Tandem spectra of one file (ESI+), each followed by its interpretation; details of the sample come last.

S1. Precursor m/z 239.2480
- major (>40%): 239.2487 [C15H31N2+ precursor]
- moderate (10-40%): 157.1705 [C9H21N2+]
- minor (<10%): 101.1078 [C5H13N2+] 130.1594 [C8H20N+] 158.1738
What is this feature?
Ion C15H31N2+, likely [M+H]+ of C15H30N2; structure open. RT 7.7 min.
Structure candidates for C15H30N2 [M+H]+, most likely first: CCCCN(C=NC1CCCCC1)CCCC (in silico): 18% | other: 82%

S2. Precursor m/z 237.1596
- major (>40%): 100.1122 [C6H14N+] 120.0451 [C7H6NO+]
- moderate (10-40%): 92.0494 [C6H6N+] 164.0716 [C9H10NO2+]
- minor (<10%): 101.1156
Annotation?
Likely Procaine, CCN(CC)CCOC(=O)c1ccc(N)cc1 (C13H20N2O2, [M+H]+). RT 8.0 min.
Structure candidates for C13H20N2O2 [M+H]+, most likely first: Procaine, CCN(CC)CCOC(=O)c1ccc(N)cc1: 89% | Metabutethamine, CC(C)CNCCOC(=O)c1cccc(N)c1: 4% | other: 7%

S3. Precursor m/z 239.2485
- major (>40%): 239.2485 [C15H31N2+ precursor]
- moderate (10-40%): 157.1702 [C9H21N2+]
- minor (<10%): 55.0544 [C4H7+] 101.1077 [C5H13N2+]
Which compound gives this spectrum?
Ion C15H31N2+, likely [M+H]+ of C15H30N2; structure open. Class: Organonitrogen compounds. RT 7.8 min.
Structure candidates for C15H30N2 [M+H]+, most likely first: CCCCN(C=NC1CCCCC1)CCCC (in silico): 18% | other: 82%

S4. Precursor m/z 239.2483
- major (>40%): 239.2484 [C15H31N2+ precursor]
- moderate (10-40%): 157.1707 [C9H21N2+]
- minor (<10%): 55.0547 [C4H7+] 100.1117 [C6H14N+] 101.1078 [C5H13N2+] 120.0441 121.0483 130.1582 158.1718
What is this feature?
Ion C15H31N2+, likely [M+H]+ of C15H30N2; structure open. RT 7.8 min.
Structure candidates for C15H30N2 [M+H]+, most likely first: CCCCN(C=NC1CCCCC1)CCCC (in silico): 18% | other: 82%

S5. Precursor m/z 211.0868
- major (>40%): 211.0868 [C13H11N2O+ precursor]
- moderate (10-40%): 115.0547 [C9H7+] 140.0500 [C10H6N+] 169.0760 [C11H9N2+] 193.0764 [C13H9N2+]
- minor (<10%): 116.0564 139.0546 [C11H7+] 141.0569 142.0662 [C10H8N+] 167.0608 [C11H7N2+] 168.0684 [C11H8N2+•] 170.0791 192.0690 [C13H8N2+•] 194.0801
Which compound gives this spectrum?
[M+H]+ of C13H10N2O; a weak lead is 1-acetyl beta carboline, CC(=O)c1nccc2c1[nH]c1ccccc12 or something close to it. RT 7.7 min.
Structure candidates for C13H10N2O [M+H]+, most likely first: 1-acetyl beta carboline, CC(=O)c1nccc2c1[nH]c1ccccc12: 48% | 1-(1H-perimidin-2-yl)ethanone, CC(=O)C1=Nc2cccc3cccc(c23)N1: 6% | 1-(9H-pyrido[3,4-b]indol-4-yl)ethanone, CC(=O)c1cncc2[nH]c3ccccc3c12: 3% | other: 43%

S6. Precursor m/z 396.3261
- major (>40%): 396.3261 [C27H42NO+ precursor]
- moderate (10-40%): 98.0972 [C6H12N+]
- minor (<10%): 99.0990 100.1126 [C6H14N+] 120.0484
Which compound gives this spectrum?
Ion C27H42NO+, likely [M+H]+ of C27H41NO; structure open. A better scan would help confirm this. RT 7.5 min.
Structure candidates for C27H41NO [M+H]+, most likely first: CC1CCC2C(C)C3C(CC4C5CCC6CC=CC(=O)C6(C)C5CCC43C)N2C1: 9% | CC1CCC2C(C)C3=C(CC4C5CCC6CC(=O)CCC6(C)C5CCC34C)N2C1: 8% | CC1CCC(C(C)C2(C)CCC3C2=CCC2C3CC=C3C=C(O)CCC32C)NC1: 6% | other: 77%

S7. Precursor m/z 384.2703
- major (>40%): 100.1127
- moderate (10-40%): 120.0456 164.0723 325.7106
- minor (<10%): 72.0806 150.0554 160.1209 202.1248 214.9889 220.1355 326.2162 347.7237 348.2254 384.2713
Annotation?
Low-mass fragments fit 100.1127 C6H14N+, 72.0806 C4H10N+. RT 7.8 min.

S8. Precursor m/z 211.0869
- major (>40%): 211.0869 [C13H11N2O+ precursor]
- moderate (10-40%): 115.0548 [C9H7+] 140.0503 [C10H6N+] 169.0763 [C11H9N2+] 193.0763 [C13H9N2+]
- minor (<10%): 116.0562 139.0551 [C11H7+] 141.0561 142.0654 [C10H8N+] 167.0612 [C11H7N2+] 168.0684 [C11H8N2+•] 170.0792 192.0682 [C13H8N2+•]
What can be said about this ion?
[M+H]+ of C13H10N2O; a weak lead is 1-acetyl beta carboline, CC(=O)c1nccc2c1[nH]c1ccccc12 or something close to it. RT 7.7 min.
Structure candidates for C13H10N2O [M+H]+, most likely first: 1-acetyl beta carboline, CC(=O)c1nccc2c1[nH]c1ccccc12: 48% | 1-(1H-perimidin-2-yl)ethanone, CC(=O)C1=Nc2cccc3cccc(c23)N1: 6% | 1-(9H-pyrido[3,4-b]indol-4-yl)ethanone, CC(=O)c1cncc2[nH]c3ccccc3c12: 3% | other: 43%

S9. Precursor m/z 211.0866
- major (>40%): 211.0864 [C13H11N2O+ precursor]
- moderate (10-40%): 115.0548 [C9H7+] 140.0510 169.0758 [C11H9N2+]
- minor (<10%): 70.0648 86.0959 116.0589 139.0530 142.0658 [C10H8N+] 167.0606 [C11H7N2+] 168.0678 192.0727 193.0757 [C13H9N2+] 194.0795
What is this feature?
[M+H]+ of C13H10N2O; a weak lead is 1-acetyl beta carboline, CC(=O)c1nccc2c1[nH]c1ccccc12 or something close to it. RT 7.7 min.
Structure candidates for C13H10N2O [M+H]+, most likely first: 1-acetyl beta carboline, CC(=O)c1nccc2c1[nH]c1ccccc12: 48% | 1-(1H-perimidin-2-yl)ethanone, CC(=O)C1=Nc2cccc3cccc(c23)N1: 6% | 1-(9H-pyrido[3,4-b]indol-4-yl)ethanone, CC(=O)c1cncc2[nH]c3ccccc3c12: 3% | other: 43%

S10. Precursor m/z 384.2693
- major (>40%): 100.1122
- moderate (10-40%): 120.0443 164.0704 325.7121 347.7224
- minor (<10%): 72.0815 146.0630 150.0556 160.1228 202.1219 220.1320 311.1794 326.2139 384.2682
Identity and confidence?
Low-mass fragments fit 100.1122 C6H14N+, 72.0815 C4H10N+. RT 7.7 min.

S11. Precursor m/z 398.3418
- major (>40%): 398.3419 [C27H44NO+ precursor]
- moderate (10-40%): 98.0968 [C6H12N+]
- minor (<10%): 396.3283
What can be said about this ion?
Tentatively Solanidine, CC1CCC2C(C)C3C(CC4C5CC=C6CC(O)CCC6(C)C5CCC43C)N2C1 (C27H43NO, [M+H]+). Class: Steroids and steroid derivatives. RT 7.6 min.
Structure candidates for C27H43NO [M+H]+, most likely first: Solanidine, CC1CCC2C(C)C3C(CC4C5CC=C6CC(O)CCC6(C)C5CCC43C)N2C1: 60% | CC1CCC2C(C)C3CCC4C(CC5C4CC=C4CC(O)CCC45C)C3CN2C1: 5% | Veralinine, CC1CCC(C(C)C2(C)CCC3C2=CCC2C3CC=C3CC(O)CCC32C)NC1: 5% | CC1CC2C3CCC(=O)C3(C)CCC2C2(C)CCC(C=CC3CCNCC3)CC12: 4% | other: 26%

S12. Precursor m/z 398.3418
- major (>40%): 398.3411 [C27H44NO+ precursor]
- moderate (10-40%): 98.0973 [C6H12N+]
- minor (<10%): 109.1024 [C8H13+] 157.1012 [C12H13+]
Annotation?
Tentatively Solanidine, CC1CCC2C(C)C3C(CC4C5CC=C6CC(O)CCC6(C)C5CCC43C)N2C1 (C27H43NO, [M+H]+). RT 7.9 min.
Structure candidates for C27H43NO [M+H]+, most likely first: Solanidine, CC1CCC2C(C)C3C(CC4C5CC=C6CC(O)CCC6(C)C5CCC43C)N2C1: 68% | CC1CCC2C(C)C3C(CC4C5CCC6=CC(O)CCC6(C)C5CCC43C)N2C1: 4% | other: 28%

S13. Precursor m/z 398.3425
- major (>40%): 98.0968 [C6H12N+] 398.3415 [C27H44NO+ precursor]
- minor (<10%): 126.1287 [C8H16N+]
What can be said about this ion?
Tentatively Solanidine, CC1CCC2C(C)C3C(CC4C5CC=C6CC(O)CCC6(C)C5CCC43C)N2C1 (C27H43NO, [M+H]+). RT 7.7 min.
Structure candidates for C27H43NO [M+H]+, most likely first: Solanidine, CC1CCC2C(C)C3C(CC4C5CC=C6CC(O)CCC6(C)C5CCC43C)N2C1: 52% | CC1=C2CC3C(CC=C4CC(O)CCC43C)C2CCC1C(C)C1CCC(C)CN1: 4% | CC1CCC2C(C)C3CCC4C5CC=C6CC(O)CCC6(C)C5CCC34CN2C1: 3% | other: 41%

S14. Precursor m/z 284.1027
- major (>40%): 140.0497 [C10H6N+] 167.0607 [C11H7N2+]
- moderate (10-40%): 185.0706 [C11H9N2O+] 213.0661 [C12H9N2O2+] 238.0973 [C14H12N3O+]
- minor (<10%): 120.0804 [C8H10N+] 239.1016 241.0947
Which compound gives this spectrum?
Tentatively 2-(9H-pyrido[3,4-b]indole-3-carbonylamino)propanoic acid, CC(NC(=O)c1cc2c(cn1)[nH]c1ccccc12)C(=O)O (C15H13N3O3, [M+H]+). RT 7.8 min.
Structure candidates for C15H13N3O3 [M+H]+, most likely first: 2-(9H-pyrido[3,4-b]indole-3-carbonylamino)propanoic acid, CC(NC(=O)c1cc2c(cn1)[nH]c1ccccc12)C(=O)O: 62% | CC(NC(=O)c1nccc2c1[nH]c1ccccc12)C(=O)O (in silico): 5% | other: 33%

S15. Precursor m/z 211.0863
- major (>40%): 211.0867 [C13H11N2O+ precursor]
- moderate (10-40%): 115.0555 [C9H7+] 169.0763 [C11H9N2+] 193.0771 [C13H9N2+]
- minor (<10%): 70.0666 86.0974 98.0601 116.0593 140.0497 [C10H6N+] 141.0569 [C10H7N+•] 166.0649 [C12H8N+] 167.0630 168.0679 [C11H8N2+•] 170.0805
What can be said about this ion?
[M+H]+ of C13H10N2O; a weak lead is 1-acetyl beta carboline, CC(=O)c1nccc2c1[nH]c1ccccc12 or something close to it. RT 7.6 min.
Structure candidates for C13H10N2O [M+H]+, most likely first: 1-acetyl beta carboline, CC(=O)c1nccc2c1[nH]c1ccccc12: 47% | 1-(1H-perimidin-2-yl)ethanone, CC(=O)C1=Nc2cccc3cccc(c23)N1: 6% | 1-(9H-pyrido[3,4-b]indol-4-yl)ethanone, CC(=O)c1cncc2[nH]c3ccccc3c12: 3% | other: 44%

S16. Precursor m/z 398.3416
- major (>40%): 398.3425 [C27H44NO+ precursor]
- moderate (10-40%): 98.0971 [C6H12N+]
- minor (<10%): 120.0462 161.1304
Which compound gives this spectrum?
Tentative composition C27H44NO+. Class: Steroids and steroid derivatives. RT 8.0 min.
Structure candidates for C27H43NO [M+H]+, most likely first: Veralinine, CC1CCC(C(C)C2(C)CCC3C2=CCC2C3CC=C3CC(O)CCC32C)NC1: 17% | other: 83%

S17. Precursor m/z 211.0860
- major (>40%): 211.0865 [C13H11N2O+ precursor]
- moderate (10-40%): 115.0544 [C9H7+] 140.0495 [C10H6N+] 169.0761 [C11H9N2+] 193.0758 [C13H9N2+]
- minor (<10%): 116.0571 139.0546 [C11H7+] 141.0563 142.0666 [C10H8N+] 167.0606 [C11H7N2+] 168.0679 [C11H8N2+•] 170.0793 192.0683
Annotation?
[M+H]+ of C13H10N2O; a weak lead is 1-acetyl beta carboline, CC(=O)c1nccc2c1[nH]c1ccccc12 or something close to it. RT 7.7 min.
Structure candidates for C13H10N2O [M+H]+, most likely first: 1-acetyl beta carboline, CC(=O)c1nccc2c1[nH]c1ccccc12: 48% | 1-(1H-perimidin-2-yl)ethanone, CC(=O)C1=Nc2cccc3cccc(c23)N1: 6% | 1-(9H-pyrido[3,4-b]indol-4-yl)ethanone, CC(=O)c1cncc2[nH]c3ccccc3c12: 3% | other: 43%

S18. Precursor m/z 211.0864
- major (>40%): 211.0865 [C13H11N2O+ precursor]
- moderate (10-40%): 115.0548 [C9H7+] 140.0501 [C10H6N+] 169.0759 [C11H9N2+]
- minor (<10%): 116.0577 139.0548 [C11H7+] 141.0569 142.0657 [C10H8N+] 167.0608 [C11H7N2+] 168.0690 [C11H8N2+•] 170.0787 185.0715 [C11H9N2O+] 192.0685 193.0758 [C13H9N2+]
Best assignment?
[M+H]+ of C13H10N2O; a weak lead is 1-acetyl beta carboline, CC(=O)c1nccc2c1[nH]c1ccccc12 or something close to it. RT 7.7 min.
Structure candidates for C13H10N2O [M+H]+, most likely first: 1-acetyl beta carboline, CC(=O)c1nccc2c1[nH]c1ccccc12: 48% | 1-(1H-perimidin-2-yl)ethanone, CC(=O)C1=Nc2cccc3cccc(c23)N1: 6% | 1-(9H-pyrido[3,4-b]indol-4-yl)ethanone, CC(=O)c1cncc2[nH]c3ccccc3c12: 3% | other: 43%

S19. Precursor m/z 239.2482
- major (>40%): 239.2486 [C15H31N2+ precursor]
- moderate (10-40%): 157.1705 [C9H21N2+]
- minor (<10%): 101.1079 [C5H13N2+] 130.1596 [C8H20N+] 158.1739
What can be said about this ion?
Ion C15H31N2+, likely [M+H]+ of C15H30N2; structure open. RT 7.8 min.
Structure candidates for C15H30N2 [M+H]+, most likely first: CCCCN(C=NC1CCCCC1)CCCC (in silico): 18% | other: 82%

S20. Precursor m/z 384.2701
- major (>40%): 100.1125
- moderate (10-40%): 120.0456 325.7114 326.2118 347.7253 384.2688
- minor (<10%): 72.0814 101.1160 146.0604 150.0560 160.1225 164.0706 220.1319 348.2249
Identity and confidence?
Low-mass fragments fit 100.1125 C6H14N+, 72.0814 C4H10N+. RT 7.7 min.

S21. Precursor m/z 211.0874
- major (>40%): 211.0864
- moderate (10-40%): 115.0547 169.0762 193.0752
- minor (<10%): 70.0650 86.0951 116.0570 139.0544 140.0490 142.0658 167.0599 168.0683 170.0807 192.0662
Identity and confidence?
Low-mass fragments fit 142.0658 C10H8N+, 115.0547 C9H7+, 70.0650 C4H8N+. RT 7.7 min.

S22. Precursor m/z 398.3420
- major (>40%): 398.3419 [C27H44NO+ precursor]
- moderate (10-40%): 98.0969 [C6H12N+]
- minor (<10%): 99.1000 126.1280 [C8H16N+] 382.3103 [C26H40NO+]
What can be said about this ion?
Tentatively Solanidine, CC1CCC2C(C)C3C(CC4C5CC=C6CC(O)CCC6(C)C5CCC43C)N2C1 (C27H43NO, [M+H]+). RT 7.6 min.
Structure candidates for C27H43NO [M+H]+, most likely first: Solanidine, CC1CCC2C(C)C3C(CC4C5CC=C6CC(O)CCC6(C)C5CCC43C)N2C1: 67% | CC1CCC2C(C)C3C(CC4C5CCC6=CC(O)CCC6(C)C5CCC43C)N2C1: 11% | Veralinine, CC1CCC(C(C)C2(C)CCC3C2=CCC2C3CC=C3CC(O)CCC32C)NC1: 4% | other: 18%

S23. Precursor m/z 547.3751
- major (>40%): 100.1125 [C6H14N+] 192.1022 [C11H14NO2+] 547.3744 [C31H51N2O6+ precursor]
- moderate (10-40%): 120.0447 [C7H6NO+] 430.2590 [C25H36NO5+]
- minor (<10%): 150.0564 [C8H8NO2+] 193.1065 232.1320
What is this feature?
Tentative composition C31H51N2O6+. RT 8.1 min.

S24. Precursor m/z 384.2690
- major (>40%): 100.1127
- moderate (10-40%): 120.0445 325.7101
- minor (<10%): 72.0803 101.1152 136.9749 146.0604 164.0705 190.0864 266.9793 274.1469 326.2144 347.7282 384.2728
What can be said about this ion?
Low-mass fragments fit 100.1127 C6H14N+, 72.0803 C4H10N+. RT 7.7 min.

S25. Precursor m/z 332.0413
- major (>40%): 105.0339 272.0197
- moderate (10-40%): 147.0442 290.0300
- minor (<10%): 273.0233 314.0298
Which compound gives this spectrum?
Formula candidates: C15H10NO8+ (78% of fragment height). The first would be C15H9NO8 as [M+H]+. Assuming C15H10NO8+: main product ions: 314.0298 C15H8NO7+, 290.0300 C13H8NO7+, 147.0442 C9H7O2+, 105.0339 C7H5O+. RT 7.9 min.

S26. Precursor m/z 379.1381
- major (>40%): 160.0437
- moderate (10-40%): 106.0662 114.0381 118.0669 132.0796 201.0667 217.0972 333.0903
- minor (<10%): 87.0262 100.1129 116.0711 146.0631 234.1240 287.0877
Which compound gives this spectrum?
Low-mass fragments fit 116.0711 C5H10NO2+, 106.0662 C7H8N+, 100.1129 C6H14N+. RT 7.6 min.

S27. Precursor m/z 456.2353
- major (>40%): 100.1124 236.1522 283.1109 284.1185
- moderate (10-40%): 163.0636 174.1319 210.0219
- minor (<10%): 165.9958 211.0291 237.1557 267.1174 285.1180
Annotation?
Formula candidates: C22H38N3O3S2+ (92% of fragment height). Low-mass fragments fit 100.1124 C6H14N+. RT 7.9 min.

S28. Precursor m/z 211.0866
- major (>40%): 211.0867 [C13H11N2O+ precursor]
- moderate (10-40%): 115.0545 [C9H7+] 140.0498 [C10H6N+] 169.0758 [C11H9N2+] 193.0759 [C13H9N2+]
- minor (<10%): 116.0563 139.0553 [C11H7+] 141.0564 142.0654 [C10H8N+] 167.0608 [C11H7N2+] 168.0681 [C11H8N2+•] 170.0797 185.0713 [C11H9N2O+] 192.0687
Best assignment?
[M+H]+ of C13H10N2O; a weak lead is 1-acetyl beta carboline, CC(=O)c1nccc2c1[nH]c1ccccc12 or something close to it. RT 7.7 min.
Structure candidates for C13H10N2O [M+H]+, most likely first: 1-acetyl beta carboline, CC(=O)c1nccc2c1[nH]c1ccccc12: 48% | 1-(1H-perimidin-2-yl)ethanone, CC(=O)C1=Nc2cccc3cccc(c23)N1: 6% | 1-(9H-pyrido[3,4-b]indol-4-yl)ethanone, CC(=O)c1cncc2[nH]c3ccccc3c12: 3% | other: 43%

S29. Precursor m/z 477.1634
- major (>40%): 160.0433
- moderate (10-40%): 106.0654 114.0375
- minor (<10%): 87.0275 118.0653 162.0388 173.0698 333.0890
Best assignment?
Low-mass fragments fit 118.0653 C8H8N+, 106.0654 C7H8N+. RT 7.8 min.

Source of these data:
MS platform: ESI-qQTOF Impact II
Run type: medium control
Extract: ethyl acetate crude extract
Method: positive mode UPLC-MS/MS
Medium: A1
Data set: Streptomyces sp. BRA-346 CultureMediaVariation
